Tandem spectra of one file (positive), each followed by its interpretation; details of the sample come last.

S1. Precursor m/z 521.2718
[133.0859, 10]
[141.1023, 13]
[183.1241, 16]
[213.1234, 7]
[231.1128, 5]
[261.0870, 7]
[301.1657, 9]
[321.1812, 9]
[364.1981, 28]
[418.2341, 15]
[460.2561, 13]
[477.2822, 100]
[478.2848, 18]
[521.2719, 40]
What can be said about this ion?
Tentative composition C24H37N6O7+. Confidence 0.60. RT 168 s.
Assigned peaks: 141.1023 C7H13N2O+; 183.1241 C8H15N4O+; 213.1234 C10H17N2O3+; 231.1128 C13H15N2O2+; 261.0870 C13H13N2O4+; 321.1812 C17H25N2O4+; 364.1981 C17H26N5O4+; 418.2341 C22H32N3O5+; 460.2561 C23H34N5O5+ loss of CH3NO2; 477.2822 C23H37N6O5+ loss of CO2; 521.2719 C24H37N6O7+ (precursor)

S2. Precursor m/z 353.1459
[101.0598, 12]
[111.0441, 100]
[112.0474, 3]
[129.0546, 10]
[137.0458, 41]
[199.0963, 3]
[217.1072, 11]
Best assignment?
Tentative composition C15H21N4O6+. Confidence 0.62. RT 160 s.
Assigned peaks: 101.0598 C5H9O2+; 111.0441 C6H7O2+; 129.0546 C6H9O3+; 137.0458 C5H5N4O+; 217.1072 C10H17O5+

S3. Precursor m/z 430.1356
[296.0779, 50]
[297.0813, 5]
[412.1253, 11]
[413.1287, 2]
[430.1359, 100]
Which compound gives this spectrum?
Tentatively O=c1[nH]c(=O)c2nc(-c3c[nH]c4ccccc34)c(=O)n(CC(O)C(O)C(O)CO)c2[nH]1 (C19H19N5O7, [M+H]+). Class: Pteridines and derivatives. Confidence 0.63. RT 164 s.
Candidates for C19H19N5O7 [M+H]+, with the chance of each: O=c1[nH]c(=O)c2nc(-c3c[nH]c4ccccc34)c(=O)n(CC(O)C(O)C(O)CO)c2[nH]1, p=0.63; something else, p=0.37
Assigned peaks: 412.1253 C19H18N5O6+ loss of H2O; 430.1359 C19H20N5O7+ (precursor)

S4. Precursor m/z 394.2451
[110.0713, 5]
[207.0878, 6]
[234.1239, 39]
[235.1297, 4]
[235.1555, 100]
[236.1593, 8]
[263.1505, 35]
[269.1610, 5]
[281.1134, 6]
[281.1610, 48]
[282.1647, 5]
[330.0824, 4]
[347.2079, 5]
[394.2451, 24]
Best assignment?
No confident formula. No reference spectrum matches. RT 145 s.

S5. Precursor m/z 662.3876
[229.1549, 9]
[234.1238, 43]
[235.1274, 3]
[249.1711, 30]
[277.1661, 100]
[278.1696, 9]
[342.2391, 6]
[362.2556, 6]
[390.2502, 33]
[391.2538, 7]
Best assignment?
Tentative composition C32H52N7O8+. This ion alone may not settle the call. Confidence 0.56. RT 232 s.
Assigned peaks: 229.1549 C11H21N2O3+; 234.1238 C12H16N3O2+; 249.1711 C13H21N4O+; 277.1661 C14H21N4O2+; 362.2556 C19H32N5O2+

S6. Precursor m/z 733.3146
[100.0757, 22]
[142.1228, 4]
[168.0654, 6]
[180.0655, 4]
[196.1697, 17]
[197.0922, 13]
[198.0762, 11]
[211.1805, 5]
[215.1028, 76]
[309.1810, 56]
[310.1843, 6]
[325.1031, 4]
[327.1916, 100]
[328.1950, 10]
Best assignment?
Low-mass fragments fit 168.0654 C8H10NO3+, 100.0757 C5H10NO+. Formula candidates: C31H49N4O16+, score 0.19. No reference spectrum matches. RT 227 s.

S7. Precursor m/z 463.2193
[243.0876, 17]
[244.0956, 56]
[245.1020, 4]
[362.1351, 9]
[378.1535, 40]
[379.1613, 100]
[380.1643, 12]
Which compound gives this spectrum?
Formula candidates: C22H31N4O7+, score 0.21. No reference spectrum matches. RT 202 s.

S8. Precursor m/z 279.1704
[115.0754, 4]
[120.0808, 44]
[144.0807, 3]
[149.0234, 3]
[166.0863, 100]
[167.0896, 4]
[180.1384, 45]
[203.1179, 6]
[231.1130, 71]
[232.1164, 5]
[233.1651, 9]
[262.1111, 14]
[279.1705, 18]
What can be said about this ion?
Tentatively H-Leu-Phe-OH, CC(C)CC(N)C(=O)NC(Cc1ccccc1)C(=O)O or a related isomer (C15H22N2O3, [M+H]+). Class: Carboxylic acids and derivatives. Confidence 0.58. RT 193 s.
Assigned peaks: 115.0754 C6H11O2+; 120.0808 C8H10N+; 166.0863 C9H12NO2+; 180.1384 C11H18NO+ loss of C4H5NO2; 203.1179 C12H15N2O+ loss of C3H8O2; 231.1130 C13H15N2O2+ loss of C2H8O; 233.1651 C14H21N2O+ loss of CH2O2; 279.1705 C15H23N2O3+ (precursor)

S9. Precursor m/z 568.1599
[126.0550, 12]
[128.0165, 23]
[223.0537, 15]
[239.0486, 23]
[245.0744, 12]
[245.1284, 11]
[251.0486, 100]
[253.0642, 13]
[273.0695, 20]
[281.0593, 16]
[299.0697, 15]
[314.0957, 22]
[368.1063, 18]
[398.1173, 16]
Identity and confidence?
Low-mass fragments fit 126.0550 C6H8NO2+. Formula candidates: C24H30N3O11S+, score 0.36. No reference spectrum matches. RT 157 s.

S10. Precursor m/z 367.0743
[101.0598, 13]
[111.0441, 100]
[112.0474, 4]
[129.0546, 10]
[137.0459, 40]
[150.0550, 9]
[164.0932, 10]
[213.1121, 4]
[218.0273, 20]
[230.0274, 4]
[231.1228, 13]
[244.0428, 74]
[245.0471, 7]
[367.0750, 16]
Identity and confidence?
Low-mass fragments fit 164.0932 C7H10N5+, 137.0459 C5H5N4O+, 129.0546 C6H9O3+, 111.0441 C6H7O2+, 101.0598 C5H9O2+. Formula candidates: C14H16ClN6O2S+, score 0.21. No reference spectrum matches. RT 190 s.

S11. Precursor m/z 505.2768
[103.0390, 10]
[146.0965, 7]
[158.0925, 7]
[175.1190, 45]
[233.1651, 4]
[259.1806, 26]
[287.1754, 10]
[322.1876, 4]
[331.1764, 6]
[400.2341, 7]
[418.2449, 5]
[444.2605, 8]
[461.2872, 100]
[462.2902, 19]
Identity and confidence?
Likely formula C24H36N6O6 ([M+H]+, ion C24H37N6O6+). Confidence 0.88. RT 162 s.
Assigned peaks: 103.0390 C4H7O3+; 146.0965 C10H12N+; 158.0925 C6H12N3O2+; 175.1190 C6H15N4O2+; 233.1651 C14H21N2O+; 259.1806 C16H23N2O+; 287.1754 C17H23N2O2+; 322.1876 C15H24N5O3+; 331.1764 C17H23N4O3+; 400.2341 C21H30N5O3+; 418.2449 C21H32N5O4+ loss of C3H5NO2; 444.2605 C23H34N5O4+ loss of CH3NO2; 461.2872 C23H37N6O4+ loss of CO2

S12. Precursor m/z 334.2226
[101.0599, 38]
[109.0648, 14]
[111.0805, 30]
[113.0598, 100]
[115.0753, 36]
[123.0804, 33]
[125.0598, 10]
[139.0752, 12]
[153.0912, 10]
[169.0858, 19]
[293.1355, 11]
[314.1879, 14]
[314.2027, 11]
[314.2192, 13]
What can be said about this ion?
Likely formula C16H28O6 ([M+NH4]+, ion C16H32NO6+). Confidence 0.84. RT 249 s.
Assigned peaks: 101.0599 C5H9O2+; 109.0648 C7H9O+; 111.0805 C7H11O+; 113.0598 C6H9O2+; 115.0753 C6H11O2+; 123.0804 C8H11O+; 125.0598 C7H9O2+; 139.0752 C8H11O2+; 153.0912 C9H13O2+; 169.0858 C9H13O3+

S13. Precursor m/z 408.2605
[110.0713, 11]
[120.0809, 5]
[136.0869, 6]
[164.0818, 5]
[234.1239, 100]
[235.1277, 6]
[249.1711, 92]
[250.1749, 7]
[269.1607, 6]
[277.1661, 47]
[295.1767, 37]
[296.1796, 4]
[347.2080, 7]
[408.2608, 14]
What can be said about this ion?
Likely formula C20H33N5O4 ([M+H]+, ion C20H34N5O4+). Confidence 0.85. RT 169 s.
Assigned peaks: 110.0713 C5H8N3+; 120.0809 C8H10N+; 136.0869 C7H10N3+; 164.0818 C8H10N3O+; 234.1239 C12H16N3O2+; 249.1711 C13H21N4O+; 269.1607 C12H21N4O3+; 277.1661 C14H21N4O2+; 295.1767 C14H23N4O3+; 347.2080 C18H27N4O3+ loss of C2H7NO; 408.2608 C20H34N5O4+ (precursor)

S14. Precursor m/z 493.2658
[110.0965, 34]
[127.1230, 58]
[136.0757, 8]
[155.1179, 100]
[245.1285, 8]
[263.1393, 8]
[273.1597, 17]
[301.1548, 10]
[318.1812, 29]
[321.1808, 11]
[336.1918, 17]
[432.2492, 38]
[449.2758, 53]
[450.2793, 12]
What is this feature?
Losses from the precursor: CO2 to 449.2758. Low-mass fragments fit 155.1179 C8H15N2O+, 136.0757 C8H10NO+, 127.1230 C7H15N2+, 110.0965 C7H12N+. Formula candidates: C24H37N4O7+, score 0.30. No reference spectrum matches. RT 151 s.

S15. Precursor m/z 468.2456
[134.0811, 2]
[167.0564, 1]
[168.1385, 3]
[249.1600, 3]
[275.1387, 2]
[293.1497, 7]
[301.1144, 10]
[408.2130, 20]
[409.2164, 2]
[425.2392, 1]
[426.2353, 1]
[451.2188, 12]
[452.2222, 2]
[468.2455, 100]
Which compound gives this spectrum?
Losses from the precursor: NH3 to 451.2188. Low-mass fragments fit 168.1385 C10H18NO+, 134.0811 C5H12NO3+. No confident formula. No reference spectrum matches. RT 220 s.

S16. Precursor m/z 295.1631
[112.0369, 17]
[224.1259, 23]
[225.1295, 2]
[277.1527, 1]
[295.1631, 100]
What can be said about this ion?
Likely formula C13H24N2O4 ([M+Na]+, ion C13H24N2NaO4+). Confidence 0.79. RT 221 s.
Assigned peaks: 112.0369 C3H7NNaO2+; 224.1259 C10H19NNaO3+ loss of C3H5NO; 295.1631 C13H24N2NaO4+ (precursor)

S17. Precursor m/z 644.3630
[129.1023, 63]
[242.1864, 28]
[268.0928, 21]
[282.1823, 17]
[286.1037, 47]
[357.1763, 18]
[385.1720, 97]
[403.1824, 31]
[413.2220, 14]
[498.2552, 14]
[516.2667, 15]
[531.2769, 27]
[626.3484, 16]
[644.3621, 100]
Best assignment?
Tentative composition C28H50N7O10+. This scan alone may not settle the call. Confidence 0.70. RT 146 s.
Assigned peaks: 129.1023 C6H13N2O+; 242.1864 C12H24N3O2+; 268.0928 C11H14N3O5+; 282.1823 C14H24N3O3+; 286.1037 C11H16N3O6+; 385.1720 C16H25N4O7+; 403.1824 C16H27N4O8+; 498.2552 C22H36N5O8+; 516.2667 C22H38N5O9+; 531.2769 C22H39N6O9+; 644.3621 C28H50N7O10+ (precursor)

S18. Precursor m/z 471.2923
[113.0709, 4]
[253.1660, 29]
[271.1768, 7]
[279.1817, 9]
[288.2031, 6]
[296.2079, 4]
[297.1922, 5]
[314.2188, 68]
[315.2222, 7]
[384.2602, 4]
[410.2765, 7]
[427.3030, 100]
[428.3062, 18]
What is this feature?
Losses from the precursor: CO2 to 427.3030. No confident formula. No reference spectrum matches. RT 168 s.

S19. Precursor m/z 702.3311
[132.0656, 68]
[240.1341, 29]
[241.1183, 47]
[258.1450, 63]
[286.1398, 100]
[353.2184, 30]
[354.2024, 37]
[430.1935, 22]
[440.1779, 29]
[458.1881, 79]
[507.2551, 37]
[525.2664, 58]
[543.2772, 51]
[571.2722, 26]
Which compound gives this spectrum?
Likely formula C29H47N7O13 ([M+H]+, ion C29H48N7O13+). Confidence 0.82. RT 151 s.
Assigned peaks: 132.0656 C5H10NO3+; 240.1341 C11H18N3O3+; 241.1183 C11H17N2O4+; 258.1450 C11H20N3O4+; 286.1398 C12H20N3O5+; 354.2024 C17H28N3O5+; 571.2722 C24H39N6O10+

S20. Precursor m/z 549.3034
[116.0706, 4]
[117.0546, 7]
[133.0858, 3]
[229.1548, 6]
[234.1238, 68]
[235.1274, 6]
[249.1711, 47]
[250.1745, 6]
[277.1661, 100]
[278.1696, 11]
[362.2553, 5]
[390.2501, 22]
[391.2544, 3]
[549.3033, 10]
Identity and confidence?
Tentative composition C26H41N6O7+. This scan alone may not settle the call. Confidence 0.72. RT 189 s.
Assigned peaks: 117.0546 C5H9O3+; 229.1548 C11H21N2O3+; 234.1238 C12H16N3O2+; 249.1711 C13H21N4O+; 277.1661 C14H21N4O2+; 549.3033 C26H41N6O7+ (precursor)

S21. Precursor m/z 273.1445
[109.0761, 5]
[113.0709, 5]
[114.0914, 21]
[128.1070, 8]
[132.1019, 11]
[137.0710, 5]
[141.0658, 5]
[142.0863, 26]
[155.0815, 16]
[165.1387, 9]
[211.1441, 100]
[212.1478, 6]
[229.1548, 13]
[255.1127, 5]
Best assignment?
Likely formula C12H20N2O5 ([M+H]+, ion C12H21N2O5+). Class: Carboxylic acids and derivatives. Confidence 0.74. RT 136 s.
Assigned peaks: 109.0761 C6H9N2+; 113.0709 C5H9N2O+; 114.0914 C6H12NO+; 128.1070 C7H14NO+; 132.1019 C6H14NO2+; 137.0710 C7H9N2O+; 141.0658 C6H9N2O2+; 142.0863 C7H12NO2+; 155.0815 C7H11N2O2+; 165.1387 C10H17N2+; 211.1441 C11H19N2O2+ loss of CH2O3; 229.1548 C11H21N2O3+ loss of CO2

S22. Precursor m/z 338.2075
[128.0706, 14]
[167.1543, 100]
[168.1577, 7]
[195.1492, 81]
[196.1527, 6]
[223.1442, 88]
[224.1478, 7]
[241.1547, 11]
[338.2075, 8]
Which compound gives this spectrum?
Likely formula C17H27N3O4 ([M+H]+, ion C17H28N3O4+). Class: Carboxylic acids and derivatives. Confidence 0.89. RT 148 s.
Assigned peaks: 128.0706 C6H10NO2+; 167.1543 C10H19N2+; 195.1492 C11H19N2O+; 223.1442 C12H19N2O2+; 241.1547 C12H21N2O3+ loss of C5H7NO; 338.2075 C17H28N3O4+ (precursor)

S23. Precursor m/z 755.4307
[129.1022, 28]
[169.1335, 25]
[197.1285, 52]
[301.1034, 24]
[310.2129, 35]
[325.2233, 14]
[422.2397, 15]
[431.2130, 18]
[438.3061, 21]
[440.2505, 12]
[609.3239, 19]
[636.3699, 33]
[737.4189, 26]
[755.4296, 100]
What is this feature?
Tentative composition C34H59N8O11+. Confidence 0.56. RT 150 s.
Assigned peaks: 129.1022 C6H13N2O+; 169.1335 C9H17N2O+; 197.1285 C10H17N2O2+; 301.1034 C12H17N2O7+; 310.2129 C16H28N3O3+; 431.2130 C18H31N4O8+; 609.3239 C28H45N6O9+; 737.4189 C34H57N8O10+ loss of H2O; 755.4296 C34H59N8O11+ (precursor)

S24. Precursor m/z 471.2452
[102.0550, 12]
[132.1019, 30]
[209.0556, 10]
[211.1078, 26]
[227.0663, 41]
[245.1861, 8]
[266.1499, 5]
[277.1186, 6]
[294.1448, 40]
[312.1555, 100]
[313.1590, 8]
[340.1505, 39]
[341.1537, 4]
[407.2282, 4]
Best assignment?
Tentative composition C21H35N4O8+. Confidence 0.58. RT 196 s.
Assigned peaks: 102.0550 C4H8NO2+; 132.1019 C6H14NO2+; 209.0556 C9H9N2O4+; 211.1078 C10H15N2O3+; 227.0663 C9H11N2O5+; 245.1861 C12H25N2O3+; 266.1499 C13H20N3O3+; 277.1186 C14H17N2O4+; 294.1448 C14H20N3O4+; 312.1555 C14H22N3O5+; 340.1505 C15H22N3O6+; 407.2282 C20H31N4O5+ loss of CH2O2 + H2O

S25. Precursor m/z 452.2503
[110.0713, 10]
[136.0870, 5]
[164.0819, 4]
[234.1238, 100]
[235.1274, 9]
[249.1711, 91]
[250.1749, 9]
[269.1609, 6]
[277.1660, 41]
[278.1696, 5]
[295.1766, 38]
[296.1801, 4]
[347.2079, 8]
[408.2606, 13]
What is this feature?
Tentative composition C21H34N5O6+. Confidence 0.60. RT 169 s.
Assigned peaks: 110.0713 C5H8N3+; 136.0870 C7H10N3+; 164.0819 C8H10N3O+; 234.1238 C12H16N3O2+; 249.1711 C13H21N4O+; 269.1609 C12H21N4O3+; 277.1660 C14H21N4O2+; 295.1766 C14H23N4O3+; 347.2079 C18H27N4O3+; 408.2606 C20H34N5O4+ loss of CO2

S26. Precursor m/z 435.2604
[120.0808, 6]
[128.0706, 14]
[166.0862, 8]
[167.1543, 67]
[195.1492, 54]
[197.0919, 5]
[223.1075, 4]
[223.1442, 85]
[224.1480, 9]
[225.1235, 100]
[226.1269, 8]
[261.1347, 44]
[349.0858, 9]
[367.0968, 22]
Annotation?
Likely formula C22H34N4O5 ([M+H]+, ion C22H35N4O5+). Confidence 0.81. RT 179 s.
Assigned peaks: 120.0808 C8H10N+; 128.0706 C6H10NO2+; 166.0862 C9H12NO2+; 167.1543 C10H19N2+; 195.1492 C11H19N2O+; 197.0919 C9H13N2O3+; 223.1075 C11H15N2O3+; 223.1442 C12H19N2O2+; 225.1235 C11H17N2O3+; 261.1347 C13H17N4O2+

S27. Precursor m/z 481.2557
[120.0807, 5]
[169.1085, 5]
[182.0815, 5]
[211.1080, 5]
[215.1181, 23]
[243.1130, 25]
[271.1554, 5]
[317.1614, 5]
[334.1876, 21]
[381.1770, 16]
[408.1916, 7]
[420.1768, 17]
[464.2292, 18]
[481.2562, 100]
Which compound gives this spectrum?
Tentative composition C25H33N6O4+. Confidence 0.76. RT 167 s.
Assigned peaks: 120.0807 C8H10N+; 169.1085 C7H13N4O+; 182.0815 C9H12NO3+; 211.1080 C10H15N2O3+; 215.1181 C13H15N2O+; 243.1130 C14H15N2O2+; 271.1554 C15H19N4O+; 317.1614 C16H21N4O3+; 334.1876 C16H24N5O3+; 408.1916 C23H26N3O4+ loss of C2H7N3; 464.2292 C25H30N5O4+ loss of NH3; 481.2562 C25H33N6O4+ (precursor)

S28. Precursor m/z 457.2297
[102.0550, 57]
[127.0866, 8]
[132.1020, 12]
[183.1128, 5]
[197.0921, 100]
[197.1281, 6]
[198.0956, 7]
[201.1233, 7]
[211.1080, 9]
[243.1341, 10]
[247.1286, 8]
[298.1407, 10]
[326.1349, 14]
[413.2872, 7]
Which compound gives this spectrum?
Likely formula C20H32N4O8 ([M+H]+, ion C20H33N4O8+). Confidence 0.86. RT 169 s.
Assigned peaks: 102.0550 C4H8NO2+; 127.0866 C6H11N2O+; 132.1020 C6H14NO2+; 183.1128 C9H15N2O2+; 197.0921 C9H13N2O3+; 197.1281 C10H17N2O2+; 201.1233 C9H17N2O3+; 211.1080 C10H15N2O3+; 243.1341 C11H19N2O4+; 247.1286 C10H19N2O5+; 298.1407 C13H20N3O5+; 326.1349 C14H20N3O6+

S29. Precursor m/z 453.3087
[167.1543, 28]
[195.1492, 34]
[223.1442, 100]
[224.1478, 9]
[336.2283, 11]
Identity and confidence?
Likely formula C23H40N4O5 ([M+H]+, ion C23H41N4O5+). Confidence 0.73. RT 196 s.
Assigned peaks: 167.1543 C10H19N2+; 195.1492 C11H19N2O+; 223.1442 C12H19N2O2+; 336.2283 C18H30N3O3+

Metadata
Source: Chryseobacterium sp. OV705
MS platform: Q Exactive
Sample metadata: medium: R2A; strain: Chryseobacterium sp. OV705; extract: methanol-water (1:1); method: C18 reverse phase, positive mode, Q Exactive; material: culture supernatant
Title: Populus trees 153 microbial isolates
